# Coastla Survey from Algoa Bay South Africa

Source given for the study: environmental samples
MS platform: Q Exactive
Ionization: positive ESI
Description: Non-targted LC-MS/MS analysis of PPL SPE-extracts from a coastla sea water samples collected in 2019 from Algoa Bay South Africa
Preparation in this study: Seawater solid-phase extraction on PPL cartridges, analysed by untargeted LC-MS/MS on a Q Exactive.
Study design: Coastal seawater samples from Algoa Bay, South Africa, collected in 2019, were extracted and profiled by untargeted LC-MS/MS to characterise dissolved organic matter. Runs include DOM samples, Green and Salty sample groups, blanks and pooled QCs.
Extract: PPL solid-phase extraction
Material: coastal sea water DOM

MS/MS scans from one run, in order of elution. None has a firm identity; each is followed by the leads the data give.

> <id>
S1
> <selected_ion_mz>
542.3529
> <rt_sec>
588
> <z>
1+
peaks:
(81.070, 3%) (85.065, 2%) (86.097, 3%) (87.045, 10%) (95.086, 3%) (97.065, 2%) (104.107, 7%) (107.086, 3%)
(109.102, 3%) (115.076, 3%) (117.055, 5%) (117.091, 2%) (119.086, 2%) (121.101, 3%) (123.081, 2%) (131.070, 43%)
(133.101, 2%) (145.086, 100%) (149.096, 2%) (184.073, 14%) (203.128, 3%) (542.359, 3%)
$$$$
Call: C25H52NO11+; most likely C25H48O11 as [M+NH4]+. No structure assigned. Estimated probability 0.90.
Peak formulas, by exact mass: 87.045 C4H7O2+ | 117.055 C5H9O3+ | 131.070 C6H11O3+ | 145.086 C7H13O3+ | 184.073 C9H12O4+• | 542.359 C25H52NO11+ (precursor)

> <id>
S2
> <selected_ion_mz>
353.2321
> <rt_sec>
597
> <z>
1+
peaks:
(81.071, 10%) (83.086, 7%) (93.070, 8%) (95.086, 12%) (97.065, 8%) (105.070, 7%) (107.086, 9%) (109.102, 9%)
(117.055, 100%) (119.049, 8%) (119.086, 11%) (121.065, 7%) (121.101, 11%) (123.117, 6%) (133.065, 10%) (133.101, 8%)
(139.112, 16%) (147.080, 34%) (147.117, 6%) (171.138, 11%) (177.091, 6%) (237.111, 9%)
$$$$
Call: C20H33O5+; most likely C20H32O5 as [M+H]+. No structure assigned. Estimated probability 0.86.
Peak formulas, by exact mass: 81.071 C6H9+ | 83.086 C6H11+ | 93.070 C7H9+ | 95.086 C7H11+ | 97.065 C6H9O+ | 105.070 C8H9+ | 107.086 C8H11+ | 109.102 C8H13+ | 117.055 C5H9O3+ | 119.049 C8H7O+ | 119.086 C9H11+ | 121.065 C8H9O+ | 123.117 C9H15+ | 133.065 C9H9O+ | 139.112 C9H15O+ | 147.080 C10H11O+ | 147.117 C11H15+ | 171.138 C10H19O2+ | 177.091 C11H13O2+

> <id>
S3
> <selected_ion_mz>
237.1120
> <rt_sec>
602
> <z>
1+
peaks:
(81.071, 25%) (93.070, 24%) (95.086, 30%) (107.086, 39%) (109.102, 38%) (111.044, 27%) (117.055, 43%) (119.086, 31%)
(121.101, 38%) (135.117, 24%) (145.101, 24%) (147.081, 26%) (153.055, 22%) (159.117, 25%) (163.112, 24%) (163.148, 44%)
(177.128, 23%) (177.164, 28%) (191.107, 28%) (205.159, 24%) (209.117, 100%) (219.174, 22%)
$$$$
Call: C13H17O4+; most likely C13H16O4 as [M+H]+. No structure assigned. Estimated probability 0.83.
Peak formulas, by exact mass: 81.071 C6H9+ | 93.070 C7H9+ | 95.086 C7H11+ | 107.086 C8H11+ | 109.102 C8H13+ | 111.044 C6H7O2+ | 117.055 C5H9O3+ | 119.086 C9H11+ | 135.117 C10H15+ | 145.101 C11H13+ (loss of C2H4O4) | 147.081 C10H11O+ (loss of C3H6O3) | 153.055 C8H9O3+ (loss of C5H8O) | 159.117 C12H15+ (loss of CH2O4) | 163.112 C11H15O+ (loss of C2H2O3) | 191.107 C12H15O2+ (loss of CH2O2) | 209.117 C12H17O3+ (loss of CO)

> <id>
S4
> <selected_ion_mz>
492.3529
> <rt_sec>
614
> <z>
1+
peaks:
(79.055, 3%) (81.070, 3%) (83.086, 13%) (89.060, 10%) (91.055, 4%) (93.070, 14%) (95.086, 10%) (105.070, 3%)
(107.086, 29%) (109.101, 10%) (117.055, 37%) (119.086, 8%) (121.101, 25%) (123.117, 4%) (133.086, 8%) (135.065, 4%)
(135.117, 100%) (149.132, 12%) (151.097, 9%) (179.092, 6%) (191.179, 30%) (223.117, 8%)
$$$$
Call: C25H50NO8+; most likely C25H46O8 as [M+NH4]+. No structure assigned. Estimated probability 0.84.
Peak formulas, by exact mass: 83.086 C6H11+ | 89.060 C4H9O2+ | 93.070 C7H9+ | 95.086 C7H11+ | 107.086 C8H11+ | 109.101 C8H13+ | 117.055 C5H9O3+ | 119.086 C9H11+ | 135.117 C10H15+ | 149.132 C11H17+ | 151.097 C6H15O4+ | 179.092 C7H15O5+ | 191.179 C14H23+ | 223.117 C9H19O6+

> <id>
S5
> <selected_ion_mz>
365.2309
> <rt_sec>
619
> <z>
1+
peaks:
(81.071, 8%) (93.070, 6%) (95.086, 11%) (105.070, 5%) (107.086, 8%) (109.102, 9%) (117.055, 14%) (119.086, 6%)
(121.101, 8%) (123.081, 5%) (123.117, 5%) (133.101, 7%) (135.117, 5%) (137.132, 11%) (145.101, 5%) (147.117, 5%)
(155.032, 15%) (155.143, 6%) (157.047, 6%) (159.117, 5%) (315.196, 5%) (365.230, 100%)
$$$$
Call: The ion is C21H33O5+. This ion alone may not settle the call. Estimated probability 0.93.
Peak formulas, by exact mass: 81.071 C6H9+ | 93.070 C7H9+ | 95.086 C7H11+ | 105.070 C8H9+ | 107.086 C8H11+ | 109.102 C8H13+ | 117.055 C5H9O3+ | 119.086 C9H11+ | 123.081 C8H11O+ | 123.117 C9H15+ | 135.117 C10H15+ | 137.132 C10H17+ | 145.101 C11H13+ | 147.117 C11H15+ | 155.143 C10H19O+ | 159.117 C12H15+ | 315.196 C20H27O3+ (loss of CH6O2) | 365.230 C21H33O5+ (precursor)

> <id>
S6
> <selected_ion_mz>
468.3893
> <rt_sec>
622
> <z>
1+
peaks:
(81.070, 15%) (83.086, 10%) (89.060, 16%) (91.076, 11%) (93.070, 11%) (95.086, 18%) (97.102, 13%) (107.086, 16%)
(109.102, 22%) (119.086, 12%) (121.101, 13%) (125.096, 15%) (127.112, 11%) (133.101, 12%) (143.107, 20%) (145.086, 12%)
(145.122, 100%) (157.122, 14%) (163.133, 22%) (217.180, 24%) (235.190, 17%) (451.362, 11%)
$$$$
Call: C24H54NO7+; most likely C24H50O7 as [M+NH4]+. No structure assigned. Estimated probability 0.81.
Chance of each structure for C24H50O7 [M+NH4]+: 28% OCCCCOCCCCOCCCCOCCCCOCCCCOCCCCO | 72% not listed
Peak formulas, by exact mass: 81.070 C6H9+ | 83.086 C6H11+ | 91.076 C4H11O2+ | 93.070 C7H9+ | 95.086 C7H11+ | 97.102 C7H13+ | 107.086 C8H11+ | 109.102 C8H13+ | 119.086 C9H11+ | 125.096 C8H13O+ | 127.112 C8H15O+ | 143.107 C8H15O2+ | 145.086 C7H13O3+ | 145.122 C8H17O2+ | 157.122 C9H17O2+ | 163.133 C8H19O3+ | 217.180 C12H25O3+ | 235.190 C12H27O4+ | 451.362 C24H51O7+ (loss of NH3)

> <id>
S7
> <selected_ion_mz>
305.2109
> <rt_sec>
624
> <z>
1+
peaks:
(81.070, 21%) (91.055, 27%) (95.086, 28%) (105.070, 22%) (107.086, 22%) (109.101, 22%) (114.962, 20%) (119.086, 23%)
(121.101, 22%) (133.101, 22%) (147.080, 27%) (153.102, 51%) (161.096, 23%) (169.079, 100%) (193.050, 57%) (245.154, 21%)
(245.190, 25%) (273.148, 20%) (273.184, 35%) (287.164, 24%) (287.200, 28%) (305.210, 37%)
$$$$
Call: The ion is C19H29O3+. Estimated probability 1.00.
Peak formulas, by exact mass: 81.070 C6H9+ | 91.055 C7H7+ | 95.086 C7H11+ | 105.070 C8H9+ | 107.086 C8H11+ | 109.101 C8H13+ | 119.086 C9H11+ | 147.080 C10H11O+ | 161.096 C11H13O+ | 245.154 C16H21O2+ (loss of C3H8O) | 245.190 C17H25O+ (loss of C2H4O2) | 273.184 C18H25O2+ (loss of CH4O) | 287.200 C19H27O2+ (loss of H2O) | 305.210 C19H29O3+ (precursor)

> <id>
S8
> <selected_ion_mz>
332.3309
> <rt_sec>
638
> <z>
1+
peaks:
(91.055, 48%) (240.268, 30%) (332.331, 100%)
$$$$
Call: [M]+ of C23H42N: Benzyl-dimethyl-tetradecylammonium, CCCCCCCCCCCCCC[N+](C)(C)Cc1ccccc1, or an isomer much like it. Class: Benzene and substituted derivatives. Estimated probability 0.97.
Chance of each structure for C23H42N [M]+: 97% Benzyl-dimethyl-tetradecylammonium, CCCCCCCCCCCCCC[N+](C)(C)Cc1ccccc1 | 3% not listed
Peak formulas, by exact mass: 91.055 C7H7+ | 240.268 C16H34N+ (loss of C7H8) | 332.331 C23H42N+ (precursor)

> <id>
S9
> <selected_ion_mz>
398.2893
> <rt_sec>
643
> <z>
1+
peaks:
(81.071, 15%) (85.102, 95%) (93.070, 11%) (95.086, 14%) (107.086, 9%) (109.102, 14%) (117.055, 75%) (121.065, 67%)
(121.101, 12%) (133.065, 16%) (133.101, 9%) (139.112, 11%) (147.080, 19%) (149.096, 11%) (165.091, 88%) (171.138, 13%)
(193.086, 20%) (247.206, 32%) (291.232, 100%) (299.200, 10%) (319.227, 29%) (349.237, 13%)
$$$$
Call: Best ion formula, uncertain: C22H40NO5+. Estimated probability 0.59.
Peak formulas, by exact mass: 81.071 C6H9+ | 85.102 C6H13+ | 93.070 C7H9+ | 95.086 C7H11+ | 107.086 C8H11+ | 109.102 C8H13+ | 117.055 C5H9O3+ | 121.065 C8H9O+ | 133.065 C9H9O+ | 139.112 C9H15O+ | 147.080 C10H11O+ | 149.096 C10H13O+ | 165.091 C10H13O2+ | 171.138 C10H19O2+ | 193.086 C11H13O3+ | 247.206 C17H27O+ | 291.232 C19H31O2+ | 299.200 C20H27O2+ (loss of C2H13NO3) | 319.227 C20H31O3+ (loss of C2H9NO2) | 349.237 C21H33O4+ (loss of CH7NO)

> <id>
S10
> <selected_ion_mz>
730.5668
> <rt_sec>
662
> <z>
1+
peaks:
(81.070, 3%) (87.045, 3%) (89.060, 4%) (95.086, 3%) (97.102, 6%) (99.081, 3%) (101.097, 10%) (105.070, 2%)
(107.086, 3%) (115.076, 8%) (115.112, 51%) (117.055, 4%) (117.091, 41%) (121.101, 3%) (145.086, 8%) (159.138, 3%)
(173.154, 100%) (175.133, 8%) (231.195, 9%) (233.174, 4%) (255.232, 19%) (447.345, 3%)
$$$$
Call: C37H80NO12+; most likely C37H76O12 as [M+NH4]+. No structure assigned. Class: Organooxygen compounds. Estimated probability 0.88.
Chance of each structure for C37H76O12 [M+NH4]+: 38% CCCCOCC(C)OCC(C)OCC(C)OCC(C)OCC(C)OCC(C)OCC(C)OCC(C)OCC(C)OCC(C)OCC(C)O | 13% CCCCOC(C)COC(C)COC(C)COC(C)COC(C)COC(C)COC(C)COC(C)COC(C)COC(C)COC(C)CO | 3% CCCCOCCCOCCCOCCCOCCCOCCCOCCCOCCCOCCCOCCCOCCCOCCCO | 46% not listed
Peak formulas, by exact mass: 89.060 C4H9O2+ | 97.102 C7H13+ | 101.097 C6H13O+ | 115.076 C6H11O2+ | 115.112 C7H15O+ | 117.091 C6H13O2+ | 145.086 C7H13O3+ | 173.154 C10H21O2+ | 175.133 C9H19O3+ | 231.195 C13H27O3+ | 255.232 C16H31O2+

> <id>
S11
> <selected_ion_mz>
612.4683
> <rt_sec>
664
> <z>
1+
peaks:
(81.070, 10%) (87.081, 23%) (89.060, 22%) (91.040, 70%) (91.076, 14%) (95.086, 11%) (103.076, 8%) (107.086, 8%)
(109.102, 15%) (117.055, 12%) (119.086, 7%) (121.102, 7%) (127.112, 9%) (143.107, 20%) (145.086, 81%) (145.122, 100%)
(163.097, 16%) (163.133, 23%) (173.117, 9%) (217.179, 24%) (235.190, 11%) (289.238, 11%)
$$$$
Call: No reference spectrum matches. No confident formula. Fragments with one fitting formula: 173.117 C9H17O3+, 163.133 C8H19O3+, 163.097 C7H15O4+, 145.122 C8H17O2+, 145.086 C7H13O3+, 143.107 C8H15O2+, 127.112 C8H15O+, 119.086 C9H11+, 117.055 C5H9O3+, 109.102 C8H13+, 107.086 C8H11+, 103.076 C5H11O2+, 95.086 C7H11+, 91.076 C4H11O2+, 91.040 C3H7O3+.

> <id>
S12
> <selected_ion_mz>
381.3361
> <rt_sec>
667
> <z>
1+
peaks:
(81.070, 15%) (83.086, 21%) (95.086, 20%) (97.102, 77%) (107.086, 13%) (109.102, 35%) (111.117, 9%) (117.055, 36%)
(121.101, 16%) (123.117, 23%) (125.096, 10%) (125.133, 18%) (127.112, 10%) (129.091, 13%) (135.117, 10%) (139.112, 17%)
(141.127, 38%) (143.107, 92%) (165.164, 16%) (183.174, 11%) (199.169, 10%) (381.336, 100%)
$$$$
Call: Best ion formula, uncertain: C24H45O3+. Estimated probability 0.87.
Peak formulas, by exact mass: 81.070 C6H9+ | 83.086 C6H11+ | 95.086 C7H11+ | 97.102 C7H13+ | 107.086 C8H11+ | 109.102 C8H13+ | 111.117 C8H15+ | 117.055 C5H9O3+ | 123.117 C9H15+ | 125.096 C8H13O+ | 125.133 C9H17+ | 127.112 C8H15O+ | 129.091 C7H13O2+ | 135.117 C10H15+ | 139.112 C9H15O+ | 141.127 C9H17O+ | 143.107 C8H15O2+ | 165.164 C12H21+ | 183.174 C12H23O+ | 199.169 C12H23O2+ | 381.336 C24H45O3+ (precursor)

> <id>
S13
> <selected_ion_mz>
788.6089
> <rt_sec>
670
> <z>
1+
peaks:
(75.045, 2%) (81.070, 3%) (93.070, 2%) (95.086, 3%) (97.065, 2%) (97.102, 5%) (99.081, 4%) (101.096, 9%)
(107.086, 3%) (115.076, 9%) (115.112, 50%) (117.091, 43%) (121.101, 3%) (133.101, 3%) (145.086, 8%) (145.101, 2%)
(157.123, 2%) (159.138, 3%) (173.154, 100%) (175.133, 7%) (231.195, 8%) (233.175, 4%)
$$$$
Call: C40H86NO13+; most likely C40H82O13 as [M+NH4]+. No structure assigned. Class: Organooxygen compounds. Estimated probability 0.86.
Chance of each structure for C40H82O13 [M+NH4]+: 49% CCCCOCC(C)OCC(C)OCC(C)OCC(C)OCC(C)OCC(C)OCC(C)OCC(C)OCC(C)OCC(C)OCC(C)OCC(C)O | 15% CCCCOC(C)COC(C)COC(C)COC(C)COC(C)COC(C)COC(C)COC(C)COC(C)COC(C)COC(C)COC(C)CO | 36% not listed
Peak formulas, by exact mass: 97.102 C7H13+ | 101.096 C6H13O+ | 115.076 C6H11O2+ | 115.112 C7H15O+ | 117.091 C6H13O2+ | 145.086 C7H13O3+ | 173.154 C10H21O2+ | 175.133 C9H19O3+ | 231.195 C13H27O3+

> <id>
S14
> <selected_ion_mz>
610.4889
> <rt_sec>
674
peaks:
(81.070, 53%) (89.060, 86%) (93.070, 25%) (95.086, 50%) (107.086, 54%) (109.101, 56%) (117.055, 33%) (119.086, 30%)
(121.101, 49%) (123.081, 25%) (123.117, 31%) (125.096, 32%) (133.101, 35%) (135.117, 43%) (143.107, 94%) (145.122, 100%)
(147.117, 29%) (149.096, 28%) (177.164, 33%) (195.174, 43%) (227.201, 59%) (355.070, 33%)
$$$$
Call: Best ion formula, uncertain: C32H68NO9+. This ion alone may not settle the call. Estimated probability 0.68.
Peak formulas, by exact mass: 81.070 C6H9+ | 93.070 C7H9+ | 95.086 C7H11+ | 107.086 C8H11+ | 109.101 C8H13+ | 117.055 C5H9O3+ | 119.086 C9H11+ | 123.081 C8H11O+ | 123.117 C9H15+ | 125.096 C8H13O+ | 135.117 C10H15+ | 143.107 C8H15O2+ | 145.122 C8H17O2+ | 147.117 C11H15+ | 149.096 C10H13O+ | 177.164 C13H21+ | 195.174 C13H23O+ | 227.201 C14H27O2+

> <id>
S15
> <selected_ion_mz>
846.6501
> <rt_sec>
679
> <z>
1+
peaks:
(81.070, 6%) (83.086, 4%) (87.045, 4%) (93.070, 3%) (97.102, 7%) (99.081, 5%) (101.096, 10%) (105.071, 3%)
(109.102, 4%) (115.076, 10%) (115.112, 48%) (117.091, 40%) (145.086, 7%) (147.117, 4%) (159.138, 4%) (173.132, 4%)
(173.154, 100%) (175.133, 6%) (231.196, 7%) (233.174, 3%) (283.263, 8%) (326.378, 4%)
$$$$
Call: C43H92NO14+; most likely C43H88O14 as [M+NH4]+. No structure assigned. Class: Organooxygen compounds. Estimated probability 0.81.
Chance of each structure for C43H88O14 [M+NH4]+: 17% CCCCOCC(C)OCC(C)OCC(C)OCC(C)OCC(C)OCC(C)OCC(C)OCC(C)OCC(C)OCC(C)OCC(C)OCC(C)OCC(C)O (in silico) | 9% CCCCOC(C)COC(C)COC(C)COC(C)COC(C)COC(C)COC(C)COC(C)COC(C)COC(C)COC(C)COC(C)COC(C)CO | 74% not listed
Peak formulas, by exact mass: 81.070 C6H9+ | 97.102 C7H13+ | 99.081 C6H11O+ | 101.096 C6H13O+ | 115.076 C6H11O2+ | 115.112 C7H15O+ | 117.091 C6H13O2+ | 145.086 C7H13O3+ | 173.132 C13H17+ | 173.154 C10H21O2+ | 175.133 C9H19O3+ | 231.196 C13H27O3+ | 283.263 C18H35O2+ | 326.378 C22H48N+

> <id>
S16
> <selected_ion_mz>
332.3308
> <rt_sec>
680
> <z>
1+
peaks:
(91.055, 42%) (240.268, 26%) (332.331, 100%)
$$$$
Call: [M]+ of C23H42N: Benzyl-dimethyl-tetradecylammonium, CCCCCCCCCCCCCC[N+](C)(C)Cc1ccccc1, or an isomer much like it. Class: Benzene and substituted derivatives. Estimated probability 0.97.
Chance of each structure for C23H42N [M]+: 97% Benzyl-dimethyl-tetradecylammonium, CCCCCCCCCCCCCC[N+](C)(C)Cc1ccccc1 | 3% not listed
Peak formulas, by exact mass: 91.055 C7H7+ | 240.268 C16H34N+ (loss of C7H8) | 332.331 C23H42N+ (precursor)

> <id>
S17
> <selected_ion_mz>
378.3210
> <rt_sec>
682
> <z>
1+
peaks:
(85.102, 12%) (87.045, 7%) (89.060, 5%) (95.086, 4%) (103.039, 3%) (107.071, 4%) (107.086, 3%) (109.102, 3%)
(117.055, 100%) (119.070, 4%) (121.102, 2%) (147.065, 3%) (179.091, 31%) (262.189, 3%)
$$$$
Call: [M+NH4]+ of C20H40O5; a weak lead is methyl 2-[2-(2-tridecoxyethoxy)ethoxy]acetate, CCCCCCCCCCCCCOCCOCCOCC(=O)OC or something close to it. Estimated probability 0.53.
Chance of each structure for C20H40O5 [M+NH4]+: 53% methyl 2-[2-(2-tridecoxyethoxy)ethoxy]acetate, CCCCCCCCCCCCCOCCOCCOCC(=O)OC | 47% not listed
Peak formulas, by exact mass: 85.102 C6H13+ | 87.045 C4H7O2+ | 95.086 C7H11+ | 107.071 C4H11O3+ | 117.055 C5H9O3+ | 179.091 C7H15O5+

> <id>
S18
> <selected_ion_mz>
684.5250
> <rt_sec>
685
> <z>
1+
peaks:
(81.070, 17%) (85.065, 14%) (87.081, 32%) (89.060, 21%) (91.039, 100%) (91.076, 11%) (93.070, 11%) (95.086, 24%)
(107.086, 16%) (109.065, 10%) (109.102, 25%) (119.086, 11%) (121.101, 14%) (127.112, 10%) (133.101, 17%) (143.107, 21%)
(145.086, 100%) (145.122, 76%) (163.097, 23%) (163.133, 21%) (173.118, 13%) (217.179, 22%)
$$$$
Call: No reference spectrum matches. Ranked ion formulas (unconfirmed): C35H74NO11+ (score 0.42, explains 82%). Fragments with one fitting formula: 173.118 C9H17O3+, 163.133 C8H19O3+, 163.097 C7H15O4+, 145.122 C8H17O2+, 145.086 C7H13O3+, 143.107 C8H15O2+, 127.112 C8H15O+, 119.086 C9H11+, 109.102 C8H13+, 109.065 C7H9O+, 107.086 C8H11+, 93.070 C7H9+, 91.076 C4H11O2+, 91.039 C3H7O3+, 87.081 C5H11O+, 85.065 C5H9O+.

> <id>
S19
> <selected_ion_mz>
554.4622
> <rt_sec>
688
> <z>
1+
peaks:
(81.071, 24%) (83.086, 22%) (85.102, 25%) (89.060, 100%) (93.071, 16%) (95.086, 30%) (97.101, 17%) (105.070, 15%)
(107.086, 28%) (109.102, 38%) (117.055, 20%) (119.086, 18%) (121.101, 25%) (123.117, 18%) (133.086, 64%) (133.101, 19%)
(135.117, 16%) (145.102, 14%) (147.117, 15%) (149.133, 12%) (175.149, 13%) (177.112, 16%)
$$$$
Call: C29H64NO8+; most likely C29H60O8 as [M+NH4]+. No structure assigned. A better scan would help confirm this. Estimated probability 0.92.
Chance of each structure for C29H60O8 [M+NH4]+: 37% CCCCCCCCCCCCCCCOCCOCCOCCOCCOCCOCCOCCO | 4% CC(C)CCCC(C)CCCC(C)CCOCCOCCOCCOCCOCCOCCOCCO | 59% not listed
Peak formulas, by exact mass: 81.071 C6H9+ | 83.086 C6H11+ | 85.102 C6H13+ | 93.071 C7H9+ | 95.086 C7H11+ | 97.101 C7H13+ | 105.070 C8H9+ | 107.086 C8H11+ | 109.102 C8H13+ | 117.055 C5H9O3+ | 119.086 C9H11+ | 123.117 C9H15+ | 135.117 C10H15+ | 145.102 C11H13+ | 147.117 C11H15+ | 149.133 C11H17+ | 175.149 C13H19+

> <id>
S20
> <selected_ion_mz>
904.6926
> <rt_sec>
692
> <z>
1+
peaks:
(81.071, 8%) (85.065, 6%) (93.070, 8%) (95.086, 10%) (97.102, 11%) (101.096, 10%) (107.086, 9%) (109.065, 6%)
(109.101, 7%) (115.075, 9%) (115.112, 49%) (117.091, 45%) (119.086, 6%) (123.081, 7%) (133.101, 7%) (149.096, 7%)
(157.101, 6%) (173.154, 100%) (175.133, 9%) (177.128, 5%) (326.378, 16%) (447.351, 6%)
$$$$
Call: Best ion formula, uncertain: C46H98NO15+. Estimated probability 0.54.
Chance of each structure for C46H94O15 [M+NH4]+: 18% CCCCOCC(C)OCC(C)OCC(C)OCC(C)OCC(C)OCC(C)OCC(C)OCC(C)OCC(C)OCC(C)OCC(C)OCC(C)OCC(C)OCC(C)O | 13% CCCCOC(C)COC(C)COC(C)COC(C)COC(C)COC(C)COC(C)COC(C)COC(C)COC(C)COC(C)COC(C)COC(C)COC(C)CO | 69% not listed
Peak formulas, by exact mass: 81.071 C6H9+ | 85.065 C5H9O+ | 93.070 C7H9+ | 95.086 C7H11+ | 97.102 C7H13+ | 101.096 C6H13O+ | 107.086 C8H11+ | 109.065 C7H9O+ | 109.101 C8H13+ | 115.075 C6H11O2+ | 115.112 C7H15O+ | 117.091 C6H13O2+ | 119.086 C9H11+ | 123.081 C8H11O+ | 149.096 C10H13O+ | 157.101 C12H13+ | 173.154 C10H21O2+ | 175.133 C9H19O3+ | 177.128 C12H17O+ | 326.378 C22H48N+

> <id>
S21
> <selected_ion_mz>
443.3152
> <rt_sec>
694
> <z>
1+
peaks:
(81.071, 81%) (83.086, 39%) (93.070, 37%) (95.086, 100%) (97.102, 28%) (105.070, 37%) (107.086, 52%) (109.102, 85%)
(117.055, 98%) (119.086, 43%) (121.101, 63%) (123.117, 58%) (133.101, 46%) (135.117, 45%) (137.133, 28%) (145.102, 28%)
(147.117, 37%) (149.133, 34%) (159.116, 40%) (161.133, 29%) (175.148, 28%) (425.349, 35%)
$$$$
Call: Best ion formula, uncertain: C28H43O4+. Estimated probability 0.74.
Peak formulas, by exact mass: 81.071 C6H9+ | 83.086 C6H11+ | 93.070 C7H9+ | 95.086 C7H11+ | 97.102 C7H13+ | 105.070 C8H9+ | 107.086 C8H11+ | 109.102 C8H13+ | 117.055 C5H9O3+ | 119.086 C9H11+ | 123.117 C9H15+ | 135.117 C10H15+ | 137.133 C10H17+ | 145.102 C11H13+ | 147.117 C11H15+ | 149.133 C11H17+ | 159.116 C12H15+ | 161.133 C12H17+ | 175.148 C13H19+

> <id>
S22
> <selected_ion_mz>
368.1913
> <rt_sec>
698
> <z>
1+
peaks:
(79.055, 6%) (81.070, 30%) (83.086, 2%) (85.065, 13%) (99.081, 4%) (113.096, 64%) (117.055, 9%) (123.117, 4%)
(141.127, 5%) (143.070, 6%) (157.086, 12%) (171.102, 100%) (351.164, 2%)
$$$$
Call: C15H30NO9+; most likely C15H26O9 as [M+NH4]+. No structure assigned. Estimated probability 0.88.
Chance of each structure for C15H26O9 [M+NH4]+: 14% 2,2-bis(ethoxycarbonyloxymethyl)butyl ethyl carbonate, CCOC(=O)OCC(CC)(COC(=O)OCC)COC(=O)OCC | 86% not listed
Peak formulas, by exact mass: 79.055 C6H7+ | 81.070 C6H9+ | 85.065 C5H9O+ | 99.081 C6H11O+ | 113.096 C7H13O+ | 117.055 C5H9O3+ | 141.127 C9H17O+ | 143.070 C7H11O3+ | 157.086 C8H13O3+ | 171.102 C9H15O3+
